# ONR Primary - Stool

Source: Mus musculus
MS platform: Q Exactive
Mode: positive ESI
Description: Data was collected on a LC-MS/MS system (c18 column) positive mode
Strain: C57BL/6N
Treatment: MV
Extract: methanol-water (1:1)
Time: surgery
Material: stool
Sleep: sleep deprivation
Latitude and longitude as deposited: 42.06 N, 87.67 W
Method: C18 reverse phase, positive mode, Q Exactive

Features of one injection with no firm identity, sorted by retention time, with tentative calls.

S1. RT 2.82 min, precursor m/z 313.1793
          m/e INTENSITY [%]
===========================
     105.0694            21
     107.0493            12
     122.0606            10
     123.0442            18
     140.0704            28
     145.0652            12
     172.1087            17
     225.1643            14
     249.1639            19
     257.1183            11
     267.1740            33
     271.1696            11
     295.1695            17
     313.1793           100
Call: Neutral losses: H2O to 295.1695, C2H2O to 271.1696, CH2O2 to 267.1740, CH2O2 + H2O to 249.1639. Small ions: 123.0442 C7H7O2+, 122.0606 C7H8NO+, 107.0493 C7H7O+, 105.0694 C8H9+. No confident formula. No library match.

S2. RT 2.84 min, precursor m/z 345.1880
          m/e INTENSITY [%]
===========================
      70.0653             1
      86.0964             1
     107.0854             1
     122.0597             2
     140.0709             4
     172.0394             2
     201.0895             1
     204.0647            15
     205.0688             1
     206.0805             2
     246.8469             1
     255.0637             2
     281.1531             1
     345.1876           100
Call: Small ions: 140.0709 C7H10NO2+, 86.0964 C5H12N+. No confident formula. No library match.

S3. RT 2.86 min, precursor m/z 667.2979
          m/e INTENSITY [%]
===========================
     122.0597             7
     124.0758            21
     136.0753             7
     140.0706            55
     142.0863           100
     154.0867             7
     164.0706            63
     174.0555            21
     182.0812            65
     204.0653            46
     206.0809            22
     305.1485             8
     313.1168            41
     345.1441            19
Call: Small ions: 154.0867 C8H12NO2+, 142.0863 C7H12NO2+, 140.0706 C7H10NO2+, 124.0758 C7H10NO+, 122.0597 C7H8NO+. No confident formula. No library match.

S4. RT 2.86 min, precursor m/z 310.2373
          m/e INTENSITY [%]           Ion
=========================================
      69.0700             3       C5H9+
      79.0544             3       C6H7+
      81.0700             6       C6H9+
      84.0807             3     C5H10N+
      93.0699             2       C7H9+
      95.0854             2      C7H11+
     107.0490             4      C7H7O+
     131.0849             2     C10H11+
     135.1161             2     C10H15+
     152.0563             6
     159.1167             2     C12H15+
     229.0545             3
     265.0866             4
     310.2368           100 C18H32NO3+ (precursor)
Call: Best ion formula, uncertain: C18H32NO3+.

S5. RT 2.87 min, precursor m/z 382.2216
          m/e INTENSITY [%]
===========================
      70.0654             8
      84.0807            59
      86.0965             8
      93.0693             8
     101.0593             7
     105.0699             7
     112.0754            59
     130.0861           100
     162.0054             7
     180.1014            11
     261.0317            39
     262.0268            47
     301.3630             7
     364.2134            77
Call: Small ions: 130.0861 C6H12NO2+, 112.0754 C6H10NO+, 105.0699 C8H9+, 93.0693 C7H9+, 86.0965 C5H12N+, 84.0807 C5H10N+, 70.0654 C4H8N+. Possible markers: 84.0807 (lysine or pipecolate immonium). No confident formula. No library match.

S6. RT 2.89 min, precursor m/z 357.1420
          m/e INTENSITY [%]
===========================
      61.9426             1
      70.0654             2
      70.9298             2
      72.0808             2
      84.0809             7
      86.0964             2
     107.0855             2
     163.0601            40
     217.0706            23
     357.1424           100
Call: Small ions: 163.0601 C6H11O5+, 86.0964 C5H12N+, 84.0809 C5H10N+, 72.0808 C4H10N+, 70.0654 C4H8N+. Possible markers: 163.0601 (hexose oxonium), 84.0809 (lysine or pipecolate immonium). Ranked ion formulas (unconfirmed): C17H22N2NaO5+ (89% of fragment height). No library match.

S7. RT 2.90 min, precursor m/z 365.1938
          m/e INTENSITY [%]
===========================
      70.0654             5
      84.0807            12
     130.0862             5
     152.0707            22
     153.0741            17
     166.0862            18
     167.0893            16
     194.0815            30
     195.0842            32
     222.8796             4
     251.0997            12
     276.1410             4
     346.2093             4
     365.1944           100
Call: Small ions: 152.0707 C8H10NO2+, 130.0862 C6H12NO2+, 84.0807 C5H10N+, 70.0654 C4H8N+. Possible markers: 84.0807 (lysine or pipecolate immonium), 70.0654 (proline immonium). No confident formula. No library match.

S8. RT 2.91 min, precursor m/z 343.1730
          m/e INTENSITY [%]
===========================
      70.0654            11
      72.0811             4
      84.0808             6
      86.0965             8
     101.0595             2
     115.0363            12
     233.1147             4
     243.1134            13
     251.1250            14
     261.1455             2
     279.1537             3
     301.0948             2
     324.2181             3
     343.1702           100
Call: Small ions: 101.0595 C5H9O2+, 86.0965 C5H12N+, 84.0808 C5H10N+, 72.0811 C4H10N+, 70.0654 C4H8N+. Possible markers: 86.0965 (leucine or isoleucine immonium), 84.0808 (lysine or pipecolate immonium), 70.0654 (proline immonium). No confident formula. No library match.

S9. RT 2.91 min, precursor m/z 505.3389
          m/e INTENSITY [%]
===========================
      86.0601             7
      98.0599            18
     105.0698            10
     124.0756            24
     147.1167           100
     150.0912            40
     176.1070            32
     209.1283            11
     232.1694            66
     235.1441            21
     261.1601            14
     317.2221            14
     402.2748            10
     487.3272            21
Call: Neutral losses: H2O to 487.3272. Small ions: 150.0912 C9H12NO+, 147.1167 C11H15+, 124.0756 C7H10NO+, 105.0698 C8H9+, 98.0599 C5H8NO+, 86.0601 C4H8NO+. Ranked ion formulas (unconfirmed): C27H45N4O5+ (98% of fragment height). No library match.

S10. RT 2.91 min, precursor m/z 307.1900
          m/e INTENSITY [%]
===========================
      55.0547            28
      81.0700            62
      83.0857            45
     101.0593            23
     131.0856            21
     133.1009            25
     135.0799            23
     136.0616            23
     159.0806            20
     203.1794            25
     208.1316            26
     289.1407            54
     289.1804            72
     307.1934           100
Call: Neutral losses: H2O to 289.1804. Small ions: 133.1009 C10H13+, 131.0856 C10H11+, 83.0857 C6H11+, 81.0700 C6H9+, 55.0547 C4H7+. No confident formula. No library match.

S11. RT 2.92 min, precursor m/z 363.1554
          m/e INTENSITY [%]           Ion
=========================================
      84.0810             3
     136.0757             7    C8H10NO+
     152.0705            51   C8H10NO2+
     166.0861            51   C9H12NO2+
     194.0810           100  C10H12NO3+
     275.1380            12 C15H19N2O3+ (C3H4O3 lost)
     303.1335            11 C16H19N2O4+ (C2H4O2 lost)
     317.1487             7 C17H21N2O4+ (CH2O2 lost)
     345.1438            13 C18H21N2O5+ (H2O lost)
Call: Best ion formula, uncertain: C18H23N2O6+.

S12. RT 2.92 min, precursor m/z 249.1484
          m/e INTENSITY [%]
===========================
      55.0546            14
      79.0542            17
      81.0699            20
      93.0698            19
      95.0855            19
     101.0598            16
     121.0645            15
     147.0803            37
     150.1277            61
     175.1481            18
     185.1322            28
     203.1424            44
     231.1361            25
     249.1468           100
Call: Neutral losses: CH2O2 to 203.1424, CH2O2 + H2O to 185.1322, C2H2O3 to 175.1481. Small ions: 121.0645 C8H9O+, 101.0598 C5H9O2+, 95.0855 C7H11+, 93.0698 C7H9+, 81.0699 C6H9+, 79.0542 C6H7+, 55.0546 C4H7+. No confident formula. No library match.

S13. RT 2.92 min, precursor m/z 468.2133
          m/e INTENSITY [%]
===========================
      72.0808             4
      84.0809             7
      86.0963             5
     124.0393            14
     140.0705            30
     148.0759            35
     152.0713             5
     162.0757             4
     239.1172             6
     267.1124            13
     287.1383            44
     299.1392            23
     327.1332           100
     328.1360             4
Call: Small ions: 140.0705 C7H10NO2+, 124.0393 C6H6NO2+, 84.0809 C5H10N+. Ranked ion formulas (unconfirmed): C25H30N3O6+ (82% of fragment height). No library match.

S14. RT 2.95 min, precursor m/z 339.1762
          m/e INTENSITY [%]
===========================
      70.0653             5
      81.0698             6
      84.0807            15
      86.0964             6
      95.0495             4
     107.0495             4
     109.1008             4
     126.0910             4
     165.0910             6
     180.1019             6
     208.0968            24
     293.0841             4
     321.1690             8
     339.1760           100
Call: Small ions: 109.1008 C8H13+, 107.0495 C7H7O+, 95.0495 C6H7O+, 86.0964 C5H12N+, 84.0807 C5H10N+, 81.0698 C6H9+, 70.0653 C4H8N+. Possible markers: 86.0964 (leucine or isoleucine immonium), 84.0807 (lysine or pipecolate immonium), 70.0653 (proline immonium). No confident formula. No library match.

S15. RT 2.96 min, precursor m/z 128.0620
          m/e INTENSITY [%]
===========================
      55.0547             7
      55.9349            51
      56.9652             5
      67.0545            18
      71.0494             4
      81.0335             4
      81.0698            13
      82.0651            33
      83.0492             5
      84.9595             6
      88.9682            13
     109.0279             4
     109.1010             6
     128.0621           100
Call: Reads as inorganic or metal-containing ion. This scan alone may not settle the call.

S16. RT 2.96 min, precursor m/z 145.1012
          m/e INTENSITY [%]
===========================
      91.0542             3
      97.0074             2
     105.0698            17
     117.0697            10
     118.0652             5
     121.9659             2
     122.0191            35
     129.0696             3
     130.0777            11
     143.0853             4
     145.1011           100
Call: Ion formula C11H13+; adduct and structure open.

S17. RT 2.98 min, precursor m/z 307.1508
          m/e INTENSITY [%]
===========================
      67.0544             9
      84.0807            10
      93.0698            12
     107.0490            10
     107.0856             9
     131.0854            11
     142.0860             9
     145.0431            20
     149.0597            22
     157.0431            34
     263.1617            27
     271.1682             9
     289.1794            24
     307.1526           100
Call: Neutral losses: CO2 to 263.1617. Small ions: 142.0860 C7H12NO2+, 131.0854 C10H11+, 107.0856 C8H11+, 107.0490 C7H7O+, 93.0698 C7H9+, 84.0807 C5H10N+, 67.0544 C5H7+. Possible markers: 84.0807 (lysine or pipecolate immonium). No confident formula. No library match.

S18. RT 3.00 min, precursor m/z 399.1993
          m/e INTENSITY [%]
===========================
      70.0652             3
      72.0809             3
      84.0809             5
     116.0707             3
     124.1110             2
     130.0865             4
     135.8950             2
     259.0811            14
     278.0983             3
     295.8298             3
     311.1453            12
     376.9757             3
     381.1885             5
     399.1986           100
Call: Neutral losses: H2O to 381.1885. Small ions: 130.0865 C6H12NO2+, 116.0707 C5H10NO2+, 84.0809 C5H10N+, 72.0809 C4H10N+, 70.0652 C4H8N+. Possible markers: 84.0809 (lysine or pipecolate immonium), 70.0652 (proline immonium). No confident formula. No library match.

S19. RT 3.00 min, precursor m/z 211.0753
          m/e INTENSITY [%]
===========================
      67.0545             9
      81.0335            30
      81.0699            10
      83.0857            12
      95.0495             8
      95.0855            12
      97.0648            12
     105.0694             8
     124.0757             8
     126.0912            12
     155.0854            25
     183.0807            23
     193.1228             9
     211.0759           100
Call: Neutral losses: CO to 183.0807. Small ions: 155.0854 C12H11+, 105.0694 C8H9+, 83.0857 C6H11+. No confident formula. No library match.

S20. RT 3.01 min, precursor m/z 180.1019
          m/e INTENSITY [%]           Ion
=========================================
      56.9653            26
      91.0542             6 C7H7+ (C3H7NO2 lost)
      97.9913            13
     105.0697             9 C8H9+ (C2H5NO2 lost)
     116.0016             4
     120.0810            14 C8H10N+ (C2H4O2 lost)
     121.0644             6 C8H9O+ (C2H5NO lost)
     121.0882            10    C8H11N+•
     124.0754             6 C7H10NO+ (C3H4O lost)
     133.1010             4
     135.0799             7 C9H11O+ (CH3NO lost)
     138.0912            19 C8H12NO+ (C2H2O lost)
     162.0913             8 C10H12NO+ (H2O lost)
     180.1017           100 C10H14NO2+ (precursor)
Call: Ion formula C10H14NO2+; adduct and structure open. This scan alone may not settle the call.

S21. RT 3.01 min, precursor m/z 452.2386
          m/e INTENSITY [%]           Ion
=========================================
      84.0810             7     C5H10N+
      86.0965            28     C5H12N+
     100.0756            39    C5H10NO+
     146.0811           100   C6H12NO3+
     241.1545             4 C12H21N2O3+
     259.1647            46 C12H23N2O4+
     287.1589             7 C13H23N2O5+
Call: Likely formula C22H33N3O7 ([M+H]+, ion C22H34N3O7+).

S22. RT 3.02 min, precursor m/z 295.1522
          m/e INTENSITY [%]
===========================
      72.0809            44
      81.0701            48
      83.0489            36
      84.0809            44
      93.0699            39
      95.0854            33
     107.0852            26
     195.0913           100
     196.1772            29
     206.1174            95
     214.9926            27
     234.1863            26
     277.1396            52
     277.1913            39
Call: Small ions: 107.0852 C8H11+, 95.0854 C7H11+, 93.0699 C7H9+, 84.0809 C5H10N+, 83.0489 C5H7O+, 81.0701 C6H9+, 72.0809 C4H10N+. Possible markers: 84.0809 (lysine or pipecolate immonium). No confident formula. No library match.

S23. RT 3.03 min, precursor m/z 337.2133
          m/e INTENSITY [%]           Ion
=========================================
      55.0547            19       C4H7+
      59.0495             2      C3H7O+
      83.0492            10      C5H7O+
     101.0596            35     C5H9O2+
     109.0758             2     C6H9N2+
     126.0911             3    C7H12NO+
     156.0770             3
     191.1545             7   C12H19N2+
     219.1281             1
     219.1491            41  C13H19N2O+
     220.1329             4  C13H18NO2+
     220.1524             2
     237.1598            18 C13H21N2O2+
     337.2116           100 C18H29N2O4+ (precursor)
Call: Best ion formula, uncertain: C18H29N2O4+. This scan alone may not settle the call.

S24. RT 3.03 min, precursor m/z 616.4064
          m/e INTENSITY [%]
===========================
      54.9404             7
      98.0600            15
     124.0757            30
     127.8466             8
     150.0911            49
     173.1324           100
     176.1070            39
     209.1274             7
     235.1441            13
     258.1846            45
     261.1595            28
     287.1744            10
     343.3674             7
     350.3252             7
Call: Small ions: 173.1324 C13H17+, 150.0911 C9H12NO+, 124.0757 C7H10NO+, 98.0600 C5H8NO+. No confident formula. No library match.

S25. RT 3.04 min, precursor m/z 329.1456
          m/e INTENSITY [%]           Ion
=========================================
      81.0698            27       C6H9+
      84.0808            30     C5H10N+
     107.0853            27      C8H11+
     117.0367            30
     133.1007            26     C10H13+
     144.1019            73   C7H14NO2+
     159.1172            30     C12H15+
     209.0091            28
     268.1900            26
     269.0808            30
     294.2418            27
     311.0925            64
     312.2522            26
     329.1480           100 C16H22N2NaO4+ (precursor)
Call: Best ion formula, uncertain: C16H22N2NaO4+. Another ion of the same compound would help confirm this.

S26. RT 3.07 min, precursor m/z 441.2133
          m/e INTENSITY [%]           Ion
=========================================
      55.0546             8       C4H7+
      72.0810             9     C4H10N+
      97.0760            22     C5H9N2+
      98.0600            63     C5H8NO+
     114.1022            12    C5H12N3+
     115.0865            12   C5H11N2O+
     130.1225             7    C7H16NO+
     140.0814             5   C6H10N3O+
     157.1088            16   C6H13N4O+
     225.0908            34   C15H13O2+
     226.0940             4
     267.1010            23   C17H15O3+
     285.1115            16   C17H17O4+
     441.2123           100 C23H29N4O5+ (precursor)
Call: Likely formula C23H28N4O5 ([M+H]+, ion C23H29N4O5+).
Candidates for C23H28N4O5 [M+H]+, with the chance of each: 13% N=C(N)NCCCCNC(=O)C1c2cc(CCC(=O)O)ccc2OC1c1ccc(O)cc1 (in silico); 3% N=C(N)NCCCCNC(=O)C1C(c2ccc(O)cc2)C(C(=O)O)C1c1ccc(O)cc1 (in silico); 84% none of these

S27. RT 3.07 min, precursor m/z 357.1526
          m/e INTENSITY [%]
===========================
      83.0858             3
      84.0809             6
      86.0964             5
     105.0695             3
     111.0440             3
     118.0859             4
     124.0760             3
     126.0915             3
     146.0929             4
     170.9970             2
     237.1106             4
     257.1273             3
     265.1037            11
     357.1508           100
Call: Small ions: 126.0915 C7H12NO+, 124.0760 C7H10NO+, 118.0859 C5H12NO2+, 111.0440 C6H7O2+, 105.0695 C8H9+, 86.0964 C5H12N+, 84.0809 C5H10N+, 83.0858 C6H11+. Possible markers: 86.0964 (leucine or isoleucine immonium), 84.0809 (lysine or pipecolate immonium). Ranked ion formulas (unconfirmed): C11H26N4O7P+ (88% of fragment height). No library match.

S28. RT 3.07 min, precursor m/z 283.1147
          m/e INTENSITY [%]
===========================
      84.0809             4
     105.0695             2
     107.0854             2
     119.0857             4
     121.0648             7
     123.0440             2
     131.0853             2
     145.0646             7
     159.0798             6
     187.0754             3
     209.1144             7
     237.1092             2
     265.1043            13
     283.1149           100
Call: Neutral losses: H2O to 265.1043, CH2O2 to 237.1092, C2H2O3 to 209.1144. Small ions: 131.0853 C10H11+, 121.0648 C8H9O+, 119.0857 C9H11+, 107.0854 C8H11+, 105.0695 C8H9+, 84.0809 C5H10N+. Possible markers: 84.0809 (lysine or pipecolate immonium). No confident formula. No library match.

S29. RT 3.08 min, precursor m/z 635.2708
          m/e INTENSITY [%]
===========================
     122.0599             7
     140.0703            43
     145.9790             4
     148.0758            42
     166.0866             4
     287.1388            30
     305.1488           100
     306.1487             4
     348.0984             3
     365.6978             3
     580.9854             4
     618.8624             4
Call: Likely formula C31H40N2O12 ([M+H]+, ion C31H41N2O12+). The selected precursor is its M+2 isotope peak.
